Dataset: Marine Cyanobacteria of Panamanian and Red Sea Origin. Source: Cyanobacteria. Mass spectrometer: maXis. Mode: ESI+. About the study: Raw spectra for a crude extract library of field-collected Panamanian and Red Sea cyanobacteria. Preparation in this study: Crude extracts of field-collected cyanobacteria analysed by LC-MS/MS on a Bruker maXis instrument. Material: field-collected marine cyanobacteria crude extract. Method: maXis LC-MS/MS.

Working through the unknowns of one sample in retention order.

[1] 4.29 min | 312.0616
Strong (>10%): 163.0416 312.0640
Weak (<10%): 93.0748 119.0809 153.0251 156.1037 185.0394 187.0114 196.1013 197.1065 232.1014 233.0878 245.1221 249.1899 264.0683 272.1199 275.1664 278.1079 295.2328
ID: Tentative composition C18H11NNaO3+. Another ion of the same compound would help confirm this.

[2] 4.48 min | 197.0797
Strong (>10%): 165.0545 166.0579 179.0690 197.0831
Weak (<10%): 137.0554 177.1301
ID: Precursor loses H2O to 179.0690, CH4O to 165.0545. Assigned ions: 179.0690 C10H11O3+, 165.0545 C9H9O3+. Ion C10H13O4+, likely [M+H]+ of C10H12O4; structure open. Confidence 0.87.
Chance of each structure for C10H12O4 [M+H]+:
- 0.27 Methyl beta-orcinolcarboxylate, COC(=O)c1c(C)cc(O)c(C)c1O
- 0.04 Sparassol, COC(=O)c1c(C)cc(OC)cc1O
- 0.04 methyl 4,6-dihydroxy-2,3-dimethylbenzoate, COC(=O)c1c(O)cc(O)c(C)c1C
- 0.65 not listed

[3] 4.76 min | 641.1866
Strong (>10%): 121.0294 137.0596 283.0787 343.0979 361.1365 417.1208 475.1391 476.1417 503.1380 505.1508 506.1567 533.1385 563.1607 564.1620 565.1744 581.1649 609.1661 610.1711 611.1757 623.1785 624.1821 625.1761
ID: Precursor loses H2O to 623.1785, C2H4O2 to 581.1649. Fragment formulas: 623.1785 C32H31O13+, 609.1661 C31H29O13+, 565.1744 C30H29O11+, 563.1607 C30H27O11+, 475.1391 C27H23O8+, 121.0294 C7H5O2+. Tentative composition C32H33O14+. Confidence 0.53.

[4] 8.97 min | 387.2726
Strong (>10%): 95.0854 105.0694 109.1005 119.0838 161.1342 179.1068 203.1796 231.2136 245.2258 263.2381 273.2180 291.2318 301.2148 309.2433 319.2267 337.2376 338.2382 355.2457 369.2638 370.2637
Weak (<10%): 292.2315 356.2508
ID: Precursor loses H2O to 369.2638, CH4O to 355.2457. Assigned ions: 369.2638 C21H37O5+, 355.2457 C20H35O5+, 337.2376 C20H33O4+. Likely Isorangiformic acid, CCCCCCCCCCCCCCC(C(=O)O)C(CC(=O)O)C(=O)OC or a close isomer (C21H38O6, [M+H]+). Confidence 0.75.
Chance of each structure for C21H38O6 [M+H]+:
- 0.24 2-(2-methoxy-2-oxoethyl)-3-tetradecylbutanedioic acid, CCCCCCCCCCCCCCC(C(=O)O)C(CC(=O)OC)C(=O)O
- 0.24 Isorangiformic acid, CCCCCCCCCCCCCCC(C(=O)O)C(CC(=O)O)C(=O)OC
- 0.21 Rangiformic acid, CCCCCCCCCCCCCCC(C(=O)OC)C(CC(=O)O)C(=O)O
- 0.05 CCCCCCCCCCCCCC(C)(C(=O)O)C(CC(=O)OC)C(=O)O
- 0.26 not listed

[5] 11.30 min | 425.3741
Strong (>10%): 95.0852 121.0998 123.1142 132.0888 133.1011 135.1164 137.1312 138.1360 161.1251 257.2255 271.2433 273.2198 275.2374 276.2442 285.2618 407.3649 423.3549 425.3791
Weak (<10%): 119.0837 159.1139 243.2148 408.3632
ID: Precursor loses H2O to 407.3649. Fragment formulas: 407.3649 C30H47+, 273.2198 C19H29O+, 271.2433 C20H31+, 257.2255 C19H29+, 137.1312 C10H17+, 121.0998 C9H13+. Tentative composition C30H49O+. Confidence 0.84.
Chance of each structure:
- 0.07 Lupenone, C=C(C)C1CCC2(C)CCC3(C)C(CCC4C5(C)CCC(=O)C(C)(C)C5CCC43C)C12 as [M+H]+
- 0.04 Betulin, C=C(C)C1CCC2(CO)CCC3(C)C(CCC4C5(C)CCC(O)C(C)(C)C5CCC43C)C12 as [M+H-H2O]+
- 0.89 not listed

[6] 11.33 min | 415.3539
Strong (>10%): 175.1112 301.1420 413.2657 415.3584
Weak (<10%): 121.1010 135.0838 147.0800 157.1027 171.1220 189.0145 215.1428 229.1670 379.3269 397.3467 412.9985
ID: Assigned ions: 175.1112 C12H15O+, 157.1027 C12H13+, 121.1010 C9H13+. Ion C28H47O2+, likely [M+H]+ of C28H46O2; structure open. Some main peaks are unassigned, so the spectrum may be mixed.

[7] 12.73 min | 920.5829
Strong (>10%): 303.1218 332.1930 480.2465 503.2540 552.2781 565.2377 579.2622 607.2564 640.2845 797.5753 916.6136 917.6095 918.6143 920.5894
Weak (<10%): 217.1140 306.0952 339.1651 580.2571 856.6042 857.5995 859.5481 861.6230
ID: Tentative composition C55H78N5O7+. Another ion of the same compound would help confirm this. Some main peaks are unassigned, so the spectrum may be mixed.
